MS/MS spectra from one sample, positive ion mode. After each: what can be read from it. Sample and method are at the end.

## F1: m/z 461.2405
    96.044 6 = C5H6NO+
    104.053 8 = C4H10NS+
    150.059 63 = C5H12NO2S+
    152.053 9 = C8H10NS+
    166.055 9
    181.097 7 = C9H13N2O2+
    183.149 12 = C10H19N2O+
    195.113 8
    196.118 7 = C7H18NO5+
    205.107 6
    209.092 7 = C10H13N2O3+
    229.155 100 = C11H21N2O3+
    230.159 18
    231.166 6
    235.121 21
    236.121 8
    249.105 14
    249.130 34
    250.122 10
    252.136 8
    266.124 57
    278.147 27 = C14H20N3O3+
    296.159 20 = C14H22N3O4+
    300.144 6
    302.168 6
    363.178 23 = C17H31O6S+ (loss of C3H6N4)
    377.212 7
    395.225 9 = C19H31N4O5+ (loss of CH6OS)
Interpretation: Likely formula C20H36N4O6S ([M+H]+, ion C20H37N4O6S+). A better scan would help confirm this. Eluted at 160 s.
Chance of each structure for C20H36N4O6S [M+H]+: CCC(C)C(NC(=O)C1CCCN1C(=O)C(CCSC)NC(=O)C(N)C(C)O)C(=O)O (in silico) 0.11; CSCCC(NC(=O)C(N)C(C)O)C(=O)N1CCCC1C(=O)NC(CC(C)C)C(=O)O (in silico) 0.05; other 0.84

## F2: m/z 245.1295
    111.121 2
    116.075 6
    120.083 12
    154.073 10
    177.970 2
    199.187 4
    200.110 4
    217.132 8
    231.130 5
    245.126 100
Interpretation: Ion formula probably C14H17N2O2+. Eluted at 161 s.

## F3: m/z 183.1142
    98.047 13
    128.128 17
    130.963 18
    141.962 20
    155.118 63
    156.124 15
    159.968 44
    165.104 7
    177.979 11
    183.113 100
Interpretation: Ion formula C9H15N2O2+; adduct and structure open. A better scan would help confirm this. Eluted at 142 s.

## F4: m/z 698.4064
    143.114 13
    183.135 29 = C7H15N6+
    184.152 14
    199.109 13
    218.091 13 = C11H12N3O2+
    234.080 14
    234.131 20
    235.104 15
    235.127 28
    238.124 16
    239.100 17
    260.106 14
    294.181 21
    303.123 12
    312.195 22
    313.194 20
    318.172 35
    355.244 18
    365.218 25
    387.188 21
    426.983 15
    457.167 15 = C17H25N6O9+
    458.129 16 = C15H20N7O10+
    482.301 42
    528.292 32
    528.323 18
    529.286 19
    698.413 100 = precursor
Interpretation: Likely formula C32H55N7O10 ([M+H]+, ion C32H56N7O10+). Class: Polypeptides. A better scan would help confirm this. Eluted at 150 s.

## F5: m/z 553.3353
    147.075 4
    157.116 4
    164.980 5
    167.085 6 = C13H11+
    183.147 7
    211.145 5
    212.101 34
    229.156 87
    230.154 11 = C15H20NO+
    240.149 4 = C15H18N3+
    245.108 6
    264.137 6 = C18H18NO+
    266.133 5 = C9H20N3O6+
    267.135 9
    279.177 5
    283.143 5 = C17H19N2O2+
    308.160 7 = C15H22N3O4+
    309.141 8
    310.157 6 = C11H24N3O7+
    325.193 8 = C13H29N2O7+
    343.202 13
    373.158 4
    394.247 6
    405.216 6
    423.209 4 = C21H31N2O7+
    441.266 5 = C21H37N4O6+
    526.991 4
    553.333 100 = precursor
Interpretation: Likely formula C26H44N6O7 ([M+H]+, ion C26H45N6O7+). A better scan would help confirm this. Eluted at 164 s.

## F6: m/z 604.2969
    136.065 6
    165.061 6
    166.057 6
    197.127 14 = C10H17N2O2+
    209.030 6
    227.102 17 = C10H15N2O4+
    229.121 6 = C15H17O2+
    233.127 8 = C13H17N2O2+
    234.125 7
    245.111 11
    253.127 6
    257.085 5
    259.115 6
    261.126 20 = C19H17O+
    262.127 5
    314.164 7
    326.136 5
    326.173 9
    344.188 10
    433.942 6
    441.232 12
    442.236 5
    489.230 21 = C24H33N4O7+
    537.247 5
    569.270 5
    578.139 7
    601.311 6
    604.299 100 = precursor
Interpretation: Ion formula probably C29H42N5O9+. Eluted at 149 s.
Chance of each structure for C29H41N5O9 [M+H]+: beta-casochemotide-1, CC(C)C(NC(=O)C1CCCN1C(=O)C(N)Cc1ccc(O)cc1)C(=O)NC(CCC(=O)O)C(=O)N1CCCC1C(=O)O 0.21; other 0.79

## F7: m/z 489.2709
    102.088 7
    175.107 9 = C7H15N2O3+
    185.090 9 = C8H13N2O3+
    195.077 8 = C9H11N2O3+
    211.151 12
    213.143 8
    217.127 7 = C8H17N4O3+
    233.105 6
    233.136 18
    235.818 8
    240.149 3 = C15H18N3+
    240.171 9
    246.146 6
    254.134 6 = C8H20N3O6+
    261.128 17 = C19H17O+
    264.150 6 = C17H18N3+
    279.130 36
    280.109 16
    287.135 3
    328.131 5
    344.210 6 = C23H26N3+
    350.021 5
    366.177 10
    376.192 6 = C24H26NO3+
    418.194 7 = C21H28N3O6+ (loss of C4H9N)
    442.167 6
    471.264 10
    489.270 100 = precursor
Interpretation: Tentatively CC(C)CC(N)C(=O)N1CCCC1C(=O)NC(Cc1ccc(O)cc1)C(=O)N1CCCC1C(=O)O or a related isomer (C25H36N4O6, [M+H]+). A better scan would help confirm this. Eluted at 153 s.
Chance of each structure for C25H36N4O6 [M+H]+: CC(C)CC(N)C(=O)N1CCCC1C(=O)NC(Cc1ccc(O)cc1)C(=O)N1CCCC1C(=O)O 0.27; CCC(C)C(N)C(=O)N1CCCC1C(=O)NC(Cc1ccc(O)cc1)C(=O)N1CCCC1C(=O)O (in silico) 0.04; other 0.69

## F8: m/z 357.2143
    86.084 11
    86.097 24 = C5H12N+
    102.056 11 = C4H8NO2+
    129.101 14 = C6H13N2O+
    130.046 17
    130.101 11
    132.089 9
    148.062 100
    169.109 9 = C7H13N4O+
    183.151 14
    195.105 11
    197.130 13
    210.120 9
    213.158 9 = C11H21N2O2+
    217.135 18 = C13H17N2O+
    226.117 33 = C10H16N3O3+
    227.126 12
    228.173 49
    245.129 24 = C14H17N2O2+
    261.147 21
    263.138 12 = C14H19N2O3+ (loss of C2H10N2O2)
    284.140 11
    294.178 11 = C15H24N3O3+ (loss of CH5NO2)
    295.193 8
    297.227 13
    325.214 13
    337.322 11
    339.199 13 = C16H27N4O4+ (loss of H2O)
Interpretation: Ion formula C16H29N4O5+; adduct and structure open. A better scan would help confirm this. Eluted at 137 s.

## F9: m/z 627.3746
    130.050 7 = C5H8NO3+
    168.085 6
    197.128 12 = C10H17N2O2+
    211.136 6
    211.158 9
    217.126 13
    222.130 6
    226.059 7
    244.131 99
    245.138 13
    258.144 7 = C11H20N3O4+
    264.128 6 = C8H18N5O5+
    280.168 6 = C19H22NO+
    295.194 7
    312.200 15
    318.173 18
    360.201 9
    369.198 6
    387.205 18 = C13H31N4O9+
    391.190 6
    411.264 18 = C18H39N2O8+
    412.261 6 = C17H38N3O8+
    415.224 9
    484.259 8 = C23H38N3O8+
    485.272 6
    569.245 6
    624.043 11
    627.371 100 = precursor
Interpretation: Likely formula C29H50N6O9 ([M+H]+, ion C29H51N6O9+). A better scan would help confirm this. Eluted at 143 s.
Chance of each structure for C29H50N6O9 [M+H]+: CCC(C)C(NC(=O)C1CCCN1C(=O)C(N)C(C)C)C(=O)NC(C(=O)N1CCCC1C(=O)NC(C(=O)O)C(C)O)C(C)O 0.12; other 0.88

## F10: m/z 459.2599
    110.069 6
    126.052 8
    150.059 6
    151.062 8 = C6H7N4O+
    169.109 7 = C7H13N4O+
    169.130 13
    170.136 8
    171.108 6
    183.150 15 = C10H19N2O+
    195.108 7 = C5H15N4O4+
    197.125 45 = C5H17N4O4+
    208.075 6 = C14H10NO+
    211.141 8
    217.068 7
    223.149 12 = C17H19+
    229.154 16 = C11H21N2O3+
    235.122 13 = C16H15N2+
    248.125 6
    251.162 13
    263.144 33 = C19H19O+
    266.129 24 = C16H16N3O+
    328.205 6
    339.199 8 = C16H27N4O4+
    360.194 40
    361.196 19
    363.178 9
    408.143 6
    459.258 100 = precursor
Interpretation: Likely formula C24H34N4O5 ([M+H]+, ion C24H35N4O5+). A better scan would help confirm this. Eluted at 167 s.
Chance of each structure for C24H34N4O5 [M+H]+: CC(C)C(N)C(=O)N1CCCC1C(=O)N1CCCC1C(=O)NC(Cc1ccccc1)C(=O)O (in silico) 0.19; other 0.81

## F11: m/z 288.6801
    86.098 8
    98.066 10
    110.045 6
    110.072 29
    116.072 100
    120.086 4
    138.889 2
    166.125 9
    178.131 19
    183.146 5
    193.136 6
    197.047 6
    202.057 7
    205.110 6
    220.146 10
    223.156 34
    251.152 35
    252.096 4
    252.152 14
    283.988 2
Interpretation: Fragments with one fitting formula: 86.098 C5H12N+. No formula scored well. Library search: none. Eluted at 163 s.

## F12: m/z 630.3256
    147.076 3
    183.150 4 = C10H19N2O+
    197.127 3
    198.131 4
    207.118 3
    217.123 6 = C14H17O2+
    222.122 3
    227.108 5
    240.132 8
    241.135 4
    244.128 81
    245.129 11
    246.133 5
    293.210 3
    312.194 3
    318.169 4
    369.186 3
    370.201 6
    387.196 5
    391.202 8
    411.274 3
    415.215 4 = C18H31N4O7+
    456.263 8
    627.276 4
    627.372 17
    628.330 5
    628.383 13
    630.324 100 = precursor
Interpretation: Likely formula C30H43N7O8 ([M+H]+, ion C30H44N7O8+). A better scan would help confirm this. Eluted at 143 s.
Chance of each structure for C30H43N7O8 [M+H]+: NCCCCC(NC(=O)C1CCC(=O)N1)C(=O)NC(Cc1ccccc1)C(=O)N1CCCC1C(=O)NC(CCC(N)=O)C(=O)O (in silico) 0.15; other 0.85

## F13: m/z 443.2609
    126.056 10 = C6H8NO2+
    130.031 6
    211.150 9 = C8H20N4NaO+
    213.161 10
    214.116 8
    215.144 11 = C15H19O+
    224.939 7
    227.131 8
    229.155 8
    230.120 9
    233.128 100
    234.126 26
    244.137 10
    250.262 6
    251.139 25
    252.135 6
    266.105 10
    267.119 14 = C13H16N4NaO+
    285.112 10 = C15H18NaO4+
    294.196 7
    314.164 7
    316.128 10 = C14H19N3NaO4+
    348.155 9
    354.070 11
    375.096 9
    406.163 8
    422.206 7
    440.231 8
Interpretation: Ion formula C22H36N4NaO4+; adduct and structure open. A better scan would help confirm this. Eluted at 158 s.

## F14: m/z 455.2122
    120.075 17 = C3H10N3O2+
    215.098 15 = C4H15N4O6+
    215.140 100 = C10H19N2O3+
    216.133 8 = C9H18N3O3+
    241.081 16 = C10H13N2O5+
    247.127 15 = C10H19N2O5+
    251.082 8
    270.153 16 = C10H24NO7+
    293.681 5
    314.667 16
    338.135 10 = C15H20N3O6+
    343.018 13
    411.183 9 = C18H27N4O7+ (loss of C2H4O)
    453.281 18
    455.210 57 = precursor
Interpretation: Ion formula C20H31N4O8+; adduct and structure open. A better scan would help confirm this. Eluted at 133 s.
Chance of each structure for C20H32N4O9 [M+H-H2O]+: CC(C)C(NC(=O)C1CCCN1C(=O)C(CCC(=O)O)NC(=O)C(N)CCC(=O)O)C(=O)O (in silico) 0.17; other 0.83

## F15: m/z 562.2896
    104.054 9
    110.072 12 = C5H8N3+
    129.098 7
    133.063 7 = C9H9O+
    175.075 9 = C11H11O2+
    175.102 13
    181.094 8
    183.154 10
    185.076 8 = C4H13N2O6+
    199.071 9 = C8H11N2O4+
    202.091 7
    203.099 11
    228.913 12
    229.152 100
    235.091 12
    282.132 9
    282.162 7
    291.144 9
    315.180 6 = C16H27O6+
    316.132 23 = C13H22N3O4S+
    334.139 7
    337.058 7
    360.198 6
    514.222 7
    530.265 8 = C23H40N5O7S+ (loss of CH4O)
    540.031 7
    559.279 8
    562.284 92 = precursor
Interpretation: Likely formula C24H43N5O8S ([M+H]+, ion C24H44N5O8S+). A better scan would help confirm this. Eluted at 163 s.

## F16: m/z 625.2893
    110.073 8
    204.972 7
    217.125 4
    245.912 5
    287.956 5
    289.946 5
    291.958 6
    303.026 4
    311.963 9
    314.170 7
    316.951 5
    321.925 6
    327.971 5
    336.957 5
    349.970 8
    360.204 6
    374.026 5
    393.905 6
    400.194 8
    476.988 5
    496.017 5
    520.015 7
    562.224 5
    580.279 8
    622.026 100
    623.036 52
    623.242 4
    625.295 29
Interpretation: Ion formula probably C29H42N6NaO8+. This ion alone may not settle the call. Some main peaks are unassigned, so the spectrum may be mixed. Eluted at 135 s.

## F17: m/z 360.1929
    86.095 20 = C5H12N+
    112.007 26
    118.087 16 = C5H12NO2+
    217.137 60
    223.098 11
    245.130 100 = C14H17N2O2+
    246.142 16 = C10H20N3O4+
    263.129 56
    263.721 6
    264.120 19 = C14H18NO4+ (loss of C5H8N2)
    272.123 13
    303.067 17
    320.983 22
    321.222 14
    331.216 18
    335.147 15
    360.190 81 = precursor
Interpretation: Tentatively Pro-Phe-Pro, O=C(NC(Cc1ccccc1)C(=O)N1CCCC1C(=O)O)C1CCCN1 or a related isomer (C19H25N3O4, [M+H]+). A better scan would help confirm this. Eluted at 126 s.
Chance of each structure for C19H25N3O4 [M+H]+: Pro-Phe-Pro, O=C(NC(Cc1ccccc1)C(=O)N1CCCC1C(=O)O)C1CCCN1 0.65; Phe-Pro-Pro, NC(Cc1ccccc1)C(=O)N1CCCC1C(=O)N1CCCC1C(=O)O 0.07; other 0.28

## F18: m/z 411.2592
    141.096 10
    153.090 7 = C9H13O2+
    168.064 8 = C8H10NO3+
    169.120 9
    170.139 10
    189.090 7 = C12H13O2+
    195.105 11
    195.144 14 = C6H19N4O3+
    196.134 8 = C11H18NO2+
    197.131 19 = C15H17+
    198.137 10
    199.108 8 = C9H15N2O3+
    215.141 84
    223.161 8
    227.120 9
    244.131 10 = C10H18N3O4+
    285.113 11
    298.183 38
    313.097 8
    339.186 9 = C17H27N2O5+ (loss of C3H8N2)
    341.232 10
    359.144 8
    365.184 9
    365.240 8
    381.205 10
    394.245 7
    409.138 7
    411.263 100 = precursor
Interpretation: Likely formula C20H34N4O5 ([M+H]+, ion C20H35N4O5+). A better scan would help confirm this. Eluted at 154 s.

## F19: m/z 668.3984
    97.030 11 = C5H5O2+
    183.152 36
    184.155 14
    195.115 18 = C15H15+
    199.123 13 = C13H15N2+
    208.985 11
    211.145 35 = C11H19N2O2+
    219.082 17
    229.158 11 = C16H21O+
    235.091 10
    242.104 15 = C12H12N5O+
    248.124 20
    252.142 15
    278.148 17
    294.182 33
    308.193 26
    326.075 19
    393.299 10
    424.251 13
    460.256 14
    500.297 10
    522.310 16
    546.232 10
    551.222 18
    555.318 69 = C30H43N4O6+
    556.319 22
    652.362 10 = C30H50N7O9+ (loss of CH4)
    668.400 100 = precursor
Interpretation: Ion formula probably C31H54N7O9+. A better scan would help confirm this. Eluted at 156 s.
Chance of each structure for C31H53N7O9 [M+H]+: CCC(C)C(N)C(=O)N1CCCC1C(=O)N1CCCC1C(=O)NC(CC(C)C)C(=O)NC(C(=O)NC(CCC(N)=O)C(=O)O)C(C)O 0.24; other 0.76

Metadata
Organism or sample type: Staphylococcus aureus
Mass spectrometer: maXis
Clinical group: atopic dermatitis
Extract: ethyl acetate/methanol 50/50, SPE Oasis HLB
Material: bacterial isolate extract
Project: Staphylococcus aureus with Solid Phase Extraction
